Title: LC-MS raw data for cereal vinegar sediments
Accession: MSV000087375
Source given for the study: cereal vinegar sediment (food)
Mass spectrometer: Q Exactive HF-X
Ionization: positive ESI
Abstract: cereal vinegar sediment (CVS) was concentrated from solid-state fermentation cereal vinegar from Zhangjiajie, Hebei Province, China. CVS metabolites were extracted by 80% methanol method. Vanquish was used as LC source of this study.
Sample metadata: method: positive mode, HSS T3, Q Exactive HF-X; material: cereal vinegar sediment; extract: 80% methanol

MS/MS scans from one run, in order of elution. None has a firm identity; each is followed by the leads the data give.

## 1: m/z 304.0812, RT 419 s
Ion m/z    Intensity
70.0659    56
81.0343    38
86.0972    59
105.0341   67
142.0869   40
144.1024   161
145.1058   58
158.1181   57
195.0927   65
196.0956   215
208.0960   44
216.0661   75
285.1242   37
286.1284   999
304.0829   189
Ion formula probably C15H14NO6+. This ion alone may not settle the call. Some main peaks are unassigned, so the spectrum may be mixed.

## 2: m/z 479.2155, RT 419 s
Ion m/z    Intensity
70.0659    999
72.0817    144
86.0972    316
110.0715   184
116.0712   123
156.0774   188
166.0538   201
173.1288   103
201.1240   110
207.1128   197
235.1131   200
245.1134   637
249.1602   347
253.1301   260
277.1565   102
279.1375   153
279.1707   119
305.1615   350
By mass alone: 173.1288 C8H17N2O2+, 156.0774 C6H10N3O2+, 116.0712 C5H10NO2+, 110.0715 C5H8N3+, 86.0972 C5H12N+, 70.0659 C4H8N+. Possible markers: 110.0715 (histidine immonium), 86.0972 (leucine or isoleucine immonium), 70.0659 (proline immonium).

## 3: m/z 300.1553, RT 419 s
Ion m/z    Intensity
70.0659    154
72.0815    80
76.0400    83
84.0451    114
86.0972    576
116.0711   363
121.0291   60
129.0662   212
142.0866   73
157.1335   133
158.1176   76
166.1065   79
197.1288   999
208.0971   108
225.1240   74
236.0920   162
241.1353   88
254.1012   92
Ion formula probably C13H22N3O5+.
Peak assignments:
- 70.0659 C4H8N+
- 72.0815 C4H10N+
- 76.0400 C2H6NO2+
- 84.0451 C4H6NO+
- 86.0972 C5H12N+
- 116.0711 C5H10NO2+ (loss of C8H12N2O3)
- 121.0291 C7H5O2+ (loss of C6H17N3O3)
- 129.0662 C5H9N2O2+ (loss of C8H13NO3)
- 142.0866 C7H12NO2+ (loss of C6H10N2O3)
- 157.1335 C8H17N2O+ (loss of C5H5NO4)
- 158.1176 C8H16NO2+ (loss of C5H6N2O3)
- 197.1288 C10H17N2O2+ (loss of C3H5NO3)
- 208.0971 C11H14NO3+ (loss of C2H8N2O2)
- 225.1240 C11H17N2O3+ (loss of C2H5NO2)
- 236.0920 C12H14NO4+ (loss of CH8N2O)

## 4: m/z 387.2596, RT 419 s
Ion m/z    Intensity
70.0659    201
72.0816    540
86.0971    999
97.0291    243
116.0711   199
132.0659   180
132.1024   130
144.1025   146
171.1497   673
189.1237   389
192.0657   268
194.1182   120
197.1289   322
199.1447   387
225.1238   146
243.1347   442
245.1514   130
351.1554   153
By mass alone: 171.1497 C9H19N2O+, 144.1025 C7H14NO2+, 132.1024 C6H14NO2+, 132.0659 C5H10NO3+, 116.0711 C5H10NO2+, 97.0291 C5H5O2+, 86.0971 C5H12N+, 72.0816 C4H10N+, 70.0659 C4H8N+. Possible markers: 86.0971 (leucine or isoleucine immonium), 70.0659 (proline immonium). Tentative formulas, best first: C18H35N4O5+ (90% of fragment height).

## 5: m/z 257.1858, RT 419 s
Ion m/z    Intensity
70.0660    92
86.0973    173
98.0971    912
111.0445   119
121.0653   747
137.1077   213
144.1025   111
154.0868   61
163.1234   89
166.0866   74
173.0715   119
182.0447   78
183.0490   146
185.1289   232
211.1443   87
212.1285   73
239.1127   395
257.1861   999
C13H25N2O3+; most likely C13H24N2O3 as [M+H]+. No structure assigned.
Peak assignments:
- 70.0660 C4H8N+ (loss of C9H17NO3)
- 86.0973 C5H12N+ (loss of C8H13NO3)
- 98.0971 C6H12N+ (loss of C7H13NO3)
- 111.0445 C6H7O2+ (loss of C7H18N2O)
- 121.0653 C8H9O+ (loss of C5H16N2O2)
- 137.1077 C8H13N2+ (loss of C5H12O3)
- 144.1025 C7H14NO2+ (loss of C6H11NO)
- 154.0868 C8H12NO2+ (loss of C5H13NO)
- 163.1234 C10H15N2+ (loss of C3H10O3)
- 185.1289 C9H17N2O2+ (loss of C4H8O)
- 211.1443 C11H19N2O2+ (loss of C2H6O)
- 212.1285 C11H18NO3+ (loss of C2H7N)
- 257.1861 C13H25N2O3+ (precursor)

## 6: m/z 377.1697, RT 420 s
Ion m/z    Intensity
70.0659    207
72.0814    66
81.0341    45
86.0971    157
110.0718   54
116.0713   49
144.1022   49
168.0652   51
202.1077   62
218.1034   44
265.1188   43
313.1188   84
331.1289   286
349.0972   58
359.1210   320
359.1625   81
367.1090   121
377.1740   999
Neutral losses: C2H6O to 331.1289. By mass alone: 144.1022 C7H14NO2+, 116.0713 C5H10NO2+, 110.0718 C5H8N3+, 86.0971 C5H12N+, 81.0341 C5H5O+, 72.0814 C4H10N+, 70.0659 C4H8N+. Possible markers: 110.0718 (histidine immonium), 86.0971 (leucine or isoleucine immonium), 70.0659 (proline immonium).

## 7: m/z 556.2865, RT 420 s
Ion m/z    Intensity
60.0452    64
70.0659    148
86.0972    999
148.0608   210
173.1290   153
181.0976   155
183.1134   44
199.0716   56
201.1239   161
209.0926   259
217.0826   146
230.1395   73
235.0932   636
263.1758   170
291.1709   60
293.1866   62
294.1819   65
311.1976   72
By mass alone: 173.1290 C8H17N2O2+, 148.0608 C5H10NO4+, 86.0972 C5H12N+, 70.0659 C4H8N+. Possible markers: 86.0972 (leucine or isoleucine immonium). Tentative formulas, best first: C26H42N3O10+ (97% of fragment height).

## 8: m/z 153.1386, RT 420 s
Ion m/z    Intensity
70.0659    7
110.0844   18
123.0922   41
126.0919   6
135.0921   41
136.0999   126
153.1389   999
The ion is C9H17N2+.

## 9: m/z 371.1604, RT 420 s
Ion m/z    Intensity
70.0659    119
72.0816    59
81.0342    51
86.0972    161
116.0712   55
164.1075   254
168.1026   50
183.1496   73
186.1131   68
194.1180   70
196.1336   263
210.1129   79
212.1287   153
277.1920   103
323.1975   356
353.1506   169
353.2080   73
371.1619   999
Ion formula probably C20H23N2O5+. This ion alone may not settle the call.
Peak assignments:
- 70.0659 C4H8N+
- 72.0816 C4H10N+
- 81.0342 C5H5O+
- 86.0972 C5H12N+
- 116.0712 C5H10NO2+
- 164.1075 C10H14NO+
- 168.1026 C9H14NO2+
- 186.1131 C9H16NO3+ (loss of C11H7NO2)
- 194.1180 C11H16NO2+ (loss of C9H7NO3)
- 196.1336 C11H18NO2+ (loss of C9H5NO3)
- 210.1129 C11H16NO3+ (loss of C9H7NO2)
- 212.1287 C11H18NO3+ (loss of C9H5NO2)
- 353.1506 C20H21N2O4+ (loss of H2O)
- 371.1619 C20H23N2O5+ (precursor)

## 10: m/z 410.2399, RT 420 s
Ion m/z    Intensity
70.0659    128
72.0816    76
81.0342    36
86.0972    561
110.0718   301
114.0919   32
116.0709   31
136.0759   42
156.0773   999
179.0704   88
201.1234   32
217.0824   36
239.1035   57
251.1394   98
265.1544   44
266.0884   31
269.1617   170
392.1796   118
By mass alone: 156.0773 C6H10N3O2+, 110.0718 C5H8N3+, 86.0972 C5H12N+, 72.0816 C4H10N+, 70.0659 C4H8N+. Possible markers: 110.0718 (histidine immonium), 86.0972 (leucine or isoleucine immonium). Tentative formulas, best first: C19H32N5O5+ (87% of fragment height).

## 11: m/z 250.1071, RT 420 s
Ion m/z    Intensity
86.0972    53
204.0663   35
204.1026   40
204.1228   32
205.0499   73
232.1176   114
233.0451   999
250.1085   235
Ion formula probably C13H16NO4+. This ion alone may not settle the call. Some main peaks are unassigned, so the spectrum may be mixed.

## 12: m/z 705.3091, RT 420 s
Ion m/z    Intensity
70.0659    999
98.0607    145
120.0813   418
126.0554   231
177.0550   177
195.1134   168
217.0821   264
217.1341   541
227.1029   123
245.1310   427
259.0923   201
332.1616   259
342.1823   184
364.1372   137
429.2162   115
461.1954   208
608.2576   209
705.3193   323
By mass alone: 126.0554 C6H8NO2+, 120.0813 C8H10N+, 98.0607 C5H8NO+, 70.0659 C4H8N+. Possible markers: 120.0813 (phenylalanine immonium), 70.0659 (proline immonium).

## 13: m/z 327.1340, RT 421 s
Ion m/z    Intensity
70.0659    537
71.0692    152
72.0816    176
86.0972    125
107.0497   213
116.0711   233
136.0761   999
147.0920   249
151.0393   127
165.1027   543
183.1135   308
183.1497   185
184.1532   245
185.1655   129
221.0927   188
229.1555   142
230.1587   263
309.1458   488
By mass alone: 165.1027 C9H13N2O+, 147.0920 C9H11N2+, 136.0761 C8H10NO+, 116.0711 C5H10NO2+, 107.0497 C7H7O+, 86.0972 C5H12N+, 72.0816 C4H10N+, 70.0659 C4H8N+. Possible markers: 136.0761 (tyrosine immonium), 70.0659 (proline immonium). Tentative formulas, best first: C18H19N2O4+ (64% of fragment height).

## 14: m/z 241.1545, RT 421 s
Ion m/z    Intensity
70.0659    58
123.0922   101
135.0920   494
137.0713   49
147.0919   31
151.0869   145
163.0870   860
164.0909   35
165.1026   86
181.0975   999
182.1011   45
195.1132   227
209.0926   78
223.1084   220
C12H21N2O3+; most likely C12H20N2O3 as [M+H]+. No structure assigned.
Peak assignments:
- 70.0659 C4H8N+ (loss of C8H13NO3)
- 123.0922 C7H11N2+ (loss of C5H10O3)
- 135.0920 C8H11N2+ (loss of C4H10O3)
- 137.0713 C7H9N2O+ (loss of C5H12O2)
- 151.0869 C8H11N2O+ (loss of C4H10O2)
- 163.0870 C9H11N2O+ (loss of C3H10O2)
- 165.1026 C9H13N2O+ (loss of C3H8O2)
- 181.0975 C9H13N2O2+ (loss of C3H8O)
- 195.1132 C10H15N2O2+ (loss of C2H6O)

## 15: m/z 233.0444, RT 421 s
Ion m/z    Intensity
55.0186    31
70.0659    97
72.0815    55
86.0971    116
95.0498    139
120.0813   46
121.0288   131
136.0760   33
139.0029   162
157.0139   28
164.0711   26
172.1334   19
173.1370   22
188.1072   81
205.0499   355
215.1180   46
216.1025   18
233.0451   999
Neutral losses: CO to 205.0499. By mass alone: 157.0139 C6H5O5+, 95.0498 C6H7O+, 72.0815 C4H10N+, 70.0659 C4H8N+, 55.0186 C3H3O+. Possible markers: 70.0659 (proline immonium).

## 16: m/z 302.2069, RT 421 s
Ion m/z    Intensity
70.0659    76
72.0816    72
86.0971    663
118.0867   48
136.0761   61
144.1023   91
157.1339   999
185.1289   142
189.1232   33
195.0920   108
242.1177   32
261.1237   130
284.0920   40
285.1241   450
Ion formula probably C14H28N3O4+. A better scan would help confirm this.
Peak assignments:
- 70.0659 C4H8N+
- 72.0816 C4H10N+
- 86.0971 C5H12N+
- 118.0867 C5H12NO2+ (loss of C9H16N2O2)
- 136.0761 C8H10NO+ (loss of C6H18N2O3)
- 144.1023 C7H14NO2+ (loss of C7H14N2O2)
- 157.1339 C8H17N2O+ (loss of C6H11NO3)
- 185.1289 C9H17N2O2+ (loss of C5H11NO2)
Ranked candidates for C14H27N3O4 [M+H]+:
- Ala-Val-Leu, CC(C)CC(NC(=O)C(NC(=O)C(C)N)C(C)C)C(=O)O, p=11%
- Gly-Ile-Ile, CCC(C)C(NC(=O)C(NC(=O)CN)C(C)CC)C(=O)O, p=10%
- Ala-Val-Ile, CCC(C)C(NC(=O)C(NC(=O)C(C)N)C(C)C)C(=O)O, p=4%
- not listed, p=75%

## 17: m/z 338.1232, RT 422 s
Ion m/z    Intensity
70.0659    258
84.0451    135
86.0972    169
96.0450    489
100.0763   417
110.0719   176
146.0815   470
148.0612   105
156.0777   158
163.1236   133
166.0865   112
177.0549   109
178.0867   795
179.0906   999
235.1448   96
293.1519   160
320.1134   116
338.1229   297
Ion formula probably C16H20NO7+.
Peak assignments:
- 70.0659 C4H8N+
- 84.0451 C4H6NO+
- 86.0972 C5H12N+
- 96.0450 C5H6NO+
- 100.0763 C5H10NO+
- 146.0815 C6H12NO3+ (loss of C10H8O4)
- 148.0612 C5H10NO4+ (loss of C11H10O3)
- 166.0865 C9H12NO2+ (loss of C7H8O5)
- 177.0549 C10H9O3+ (loss of C6H11NO4)
- 178.0867 C10H12NO2+ (loss of C6H8O5)
- 320.1134 C16H18NO6+ (loss of H2O)
- 338.1229 C16H20NO7+ (precursor)

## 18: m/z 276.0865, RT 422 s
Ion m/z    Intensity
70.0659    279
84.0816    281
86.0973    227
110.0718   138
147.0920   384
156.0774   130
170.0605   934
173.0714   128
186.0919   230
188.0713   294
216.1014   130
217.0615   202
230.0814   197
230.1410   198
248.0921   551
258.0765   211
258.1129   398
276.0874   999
Ion formula probably C14H14NO5+.
Peak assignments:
- 70.0659 C4H8N+
- 170.0605 C11H8NO+ (loss of C3H6O4)
- 186.0919 C12H12NO+ (loss of C2H2O4)
- 188.0713 C11H10NO2+ (loss of C3H4O3)
- 230.0814 C13H12NO3+ (loss of CH2O2)
- 248.0921 C13H14NO4+ (loss of CO)
- 258.0765 C14H12NO4+ (loss of H2O)
- 276.0874 C14H14NO5+ (precursor)

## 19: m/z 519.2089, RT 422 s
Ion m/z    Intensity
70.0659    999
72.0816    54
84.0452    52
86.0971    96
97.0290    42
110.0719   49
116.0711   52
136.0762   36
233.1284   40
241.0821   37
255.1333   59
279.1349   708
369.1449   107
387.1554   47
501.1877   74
By mass alone: 116.0711 C5H10NO2+, 86.0971 C5H12N+, 84.0452 C4H6NO+, 72.0816 C4H10N+, 70.0659 C4H8N+. Possible markers: 70.0659 (proline immonium).

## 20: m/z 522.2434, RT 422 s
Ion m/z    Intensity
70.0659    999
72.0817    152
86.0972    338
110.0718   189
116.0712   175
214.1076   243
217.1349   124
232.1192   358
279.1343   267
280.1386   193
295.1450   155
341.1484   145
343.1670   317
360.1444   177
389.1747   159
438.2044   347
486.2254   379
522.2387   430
Neutral losses: 2 H2O to 486.2254. By mass alone: 116.0712 C5H10NO2+, 110.0718 C5H8N3+, 86.0972 C5H12N+, 70.0659 C4H8N+. Possible markers: 110.0718 (histidine immonium), 86.0972 (leucine or isoleucine immonium), 70.0659 (proline immonium).

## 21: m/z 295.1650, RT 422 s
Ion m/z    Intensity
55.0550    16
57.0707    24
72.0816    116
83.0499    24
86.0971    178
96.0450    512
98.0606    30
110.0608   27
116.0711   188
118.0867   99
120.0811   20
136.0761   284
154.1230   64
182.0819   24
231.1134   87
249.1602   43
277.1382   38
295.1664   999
Ion formula probably C15H23N2O4+. A better scan would help confirm this.
Peak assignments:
- 57.0707 C4H9+
- 72.0816 C4H10N+
- 83.0499 C5H7O+
- 86.0971 C5H12N+
- 96.0450 C5H6NO+ (loss of C10H17NO3)
- 98.0606 C5H8NO+ (loss of C10H15NO3)
- 110.0608 C6H8NO+ (loss of C9H15NO3)
- 116.0711 C5H10NO2+ (loss of C10H13NO2)
- 118.0867 C5H12NO2+ (loss of C10H11NO2)
- 136.0761 C8H10NO+ (loss of C7H13NO3)
- 154.1230 C9H16NO+ (loss of C6H7NO3)
- 182.0819 C9H12NO3+ (loss of C6H11NO)
- 231.1134 C13H15N2O2+ (loss of C2H8O2)
- 249.1602 C14H21N2O2+ (loss of CH2O2)
- 295.1664 C15H23N2O4+ (precursor)

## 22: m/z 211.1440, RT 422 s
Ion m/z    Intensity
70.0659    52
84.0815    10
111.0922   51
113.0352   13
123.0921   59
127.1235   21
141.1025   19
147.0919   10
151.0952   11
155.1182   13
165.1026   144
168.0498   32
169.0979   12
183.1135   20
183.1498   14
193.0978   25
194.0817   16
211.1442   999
C11H19N2O2+; most likely C11H18N2O2 as [M+H]+. No structure assigned.
Peak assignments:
- 70.0659 C4H8N+ (loss of C7H11NO2)
- 84.0815 C5H10N+ (loss of C6H9NO2)
- 111.0922 C6H11N2+ (loss of C5H8O2)
- 113.0352 C4H5N2O2+ (loss of C7H14)
- 123.0921 C7H11N2+ (loss of C4H8O2)
- 127.1235 C7H15N2+ (loss of C4H4O2)
- 141.1025 C7H13N2O+ (loss of C4H6O)
- 147.0919 C9H11N2+ (loss of C2H8O2)
- 155.1182 C8H15N2O+ (loss of C3H4O)
- 165.1026 C9H13N2O+ (loss of C2H6O)
- 169.0979 C8H13N2O2+ (loss of C3H6)
- 183.1135 C9H15N2O2+ (loss of C2H4)
- 183.1498 C10H19N2O+ (loss of CO)
- 211.1442 C11H19N2O2+ (precursor)

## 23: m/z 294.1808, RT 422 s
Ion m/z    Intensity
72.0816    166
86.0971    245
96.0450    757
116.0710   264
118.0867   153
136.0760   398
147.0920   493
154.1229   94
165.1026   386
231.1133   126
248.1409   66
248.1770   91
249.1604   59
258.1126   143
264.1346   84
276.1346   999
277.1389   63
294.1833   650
By mass alone: 165.1026 C9H13N2O+, 154.1229 C9H16NO+, 147.0920 C9H11N2+, 136.0760 C8H10NO+, 118.0867 C5H12NO2+, 116.0710 C5H10NO2+, 96.0450 C5H6NO+, 86.0971 C5H12N+, 72.0816 C4H10N+. Possible markers: 136.0760 (tyrosine immonium), 86.0971 (leucine or isoleucine immonium).

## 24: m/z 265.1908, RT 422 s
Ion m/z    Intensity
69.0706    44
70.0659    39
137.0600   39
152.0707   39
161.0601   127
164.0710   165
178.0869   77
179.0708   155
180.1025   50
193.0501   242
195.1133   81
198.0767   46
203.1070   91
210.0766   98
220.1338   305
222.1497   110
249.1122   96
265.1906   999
Neutral losses: C2H7N to 220.1338. By mass alone: 70.0659 C4H8N+, 69.0706 C5H9+.

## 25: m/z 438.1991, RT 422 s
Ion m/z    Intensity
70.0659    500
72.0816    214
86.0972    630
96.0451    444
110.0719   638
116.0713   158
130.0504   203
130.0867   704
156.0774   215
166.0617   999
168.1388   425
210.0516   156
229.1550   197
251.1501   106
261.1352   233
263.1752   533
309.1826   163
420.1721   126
By mass alone: 168.1388 C10H18NO+, 156.0774 C6H10N3O2+, 130.0867 C6H12NO2+, 130.0504 C5H8NO3+, 116.0713 C5H10NO2+, 110.0719 C5H8N3+, 96.0451 C5H6NO+, 86.0972 C5H12N+, 72.0816 C4H10N+, 70.0659 C4H8N+. Possible markers: 110.0719 (histidine immonium), 86.0972 (leucine or isoleucine immonium), 70.0659 (proline immonium).
